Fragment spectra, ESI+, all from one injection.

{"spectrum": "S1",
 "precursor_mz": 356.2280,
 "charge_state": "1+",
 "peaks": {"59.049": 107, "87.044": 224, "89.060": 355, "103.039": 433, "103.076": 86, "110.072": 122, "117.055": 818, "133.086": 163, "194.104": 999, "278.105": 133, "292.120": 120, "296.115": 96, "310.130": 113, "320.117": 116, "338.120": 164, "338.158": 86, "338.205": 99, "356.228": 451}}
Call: Ion C15H34NO8+, likely [M+NH4]+ of C15H30O8; structure open. This scan alone may not settle the call. RT = 4.0 min.
Annotated peaks: 356.228 C15H34NO8+ (precursor); 133.086 C6H13O3+; 117.055 C5H9O3+; 103.076 C5H11O2+; 103.039 C4H7O3+; 89.060 C4H9O2+; 87.044 C4H7O2+; 59.049 C3H7O+

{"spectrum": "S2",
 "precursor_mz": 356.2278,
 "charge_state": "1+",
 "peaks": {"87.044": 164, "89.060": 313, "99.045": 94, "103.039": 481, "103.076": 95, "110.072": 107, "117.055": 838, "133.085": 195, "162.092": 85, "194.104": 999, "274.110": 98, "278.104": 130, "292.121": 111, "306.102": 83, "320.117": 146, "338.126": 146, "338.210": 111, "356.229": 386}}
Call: Ion C15H34NO8+, likely [M+NH4]+ of C15H30O8; structure open. This scan alone may not settle the call. RT = 4.0 min.
Annotated peaks: 356.229 C15H34NO8+ (precursor); 162.092 C10H12NO+; 133.085 C6H13O3+; 117.055 C5H9O3+; 103.076 C5H11O2+; 103.039 C4H7O3+; 99.045 C5H7O2+; 89.060 C4H9O2+; 87.044 C4H7O2+

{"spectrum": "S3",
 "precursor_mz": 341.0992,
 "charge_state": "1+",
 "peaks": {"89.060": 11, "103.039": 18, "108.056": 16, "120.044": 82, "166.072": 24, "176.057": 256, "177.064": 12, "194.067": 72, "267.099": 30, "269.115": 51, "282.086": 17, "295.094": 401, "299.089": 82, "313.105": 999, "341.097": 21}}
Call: Tentatively Nc1nc2ncc(CN(C=O)c3ccc(C(=O)O)cc3)nc2c(=O)[nH]1 (C15H12N6O4, [M+H]+). RT = 4.0 min.
Annotated peaks: 341.097 C15H13N6O4+ (precursor); 313.105 C14H13N6O3+ (loss of CO); 299.089 C13H11N6O3+ (loss of C2H2O); 295.094 C14H11N6O2+ (loss of CH2O2); 269.115 C13H13N6O+ (loss of C2O3); 194.067 C7H8N5O2+; 176.057 C7H6N5O+; 120.044 C7H6NO+
Structure candidates for C15H12N6O4 [M+H]+, most likely first: Nc1nc2ncc(CN(C=O)c3ccc(C(=O)O)cc3)nc2c(=O)[nH]1: 56%; Nc1nc2ncc(CNc3ccc(C(=O)C(=O)O)cc3)nc2c(=O)[nH]1: 5%; something else: 39%

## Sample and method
Source given for the study: environmental samples
Acquired on: Q Exactive
Study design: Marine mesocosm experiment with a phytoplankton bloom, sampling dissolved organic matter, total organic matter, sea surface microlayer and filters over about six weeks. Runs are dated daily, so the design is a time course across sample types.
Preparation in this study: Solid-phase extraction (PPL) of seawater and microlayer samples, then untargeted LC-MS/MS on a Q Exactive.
This injection: material: total organic matter; setting: seaspray mesocosm; extract: solid-phase extraction (PPL)
Data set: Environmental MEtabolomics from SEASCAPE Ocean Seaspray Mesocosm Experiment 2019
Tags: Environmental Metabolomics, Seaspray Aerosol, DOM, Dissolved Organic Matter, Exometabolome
